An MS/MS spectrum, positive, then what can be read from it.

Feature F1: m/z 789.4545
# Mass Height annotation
70.065 999 C4H8N+
86.097 635 C5H12N+
84.081 399 C5H10N+
129.102 372 C6H13N2O+
120.081 325 C8H10N+
72.081 298 C4H10N+
84.044 213 C4H6NO+
110.071 191 C5H8N3+
167.082 127 C8H11N2O2+
185.092 78 C8H13N2O3+
102.055 77 C4H8NO2+
298.177 65
280.166 63 C14H22N3O3+
56.050 60 C3H6N+
133.061 57 C4H9N2O3+
104.053 57
143.118 52 C7H15N2O+
472.276 50
Result: Tentative composition C38H61N8O10+. A better scan would help confirm this. Estimated probability 0.51. Elutes at 3.5 min.

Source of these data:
Organism: Mus musculus
Instrument: Q Exactive
Preparation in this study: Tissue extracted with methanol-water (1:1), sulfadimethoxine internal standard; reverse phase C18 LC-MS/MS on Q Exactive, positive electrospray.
Material: duodenum
Extract: methanol-water (1:1)
Method: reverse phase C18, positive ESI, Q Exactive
Data set: ABX 3D Mouse Plates 1-16
Keywords: 3DMouse
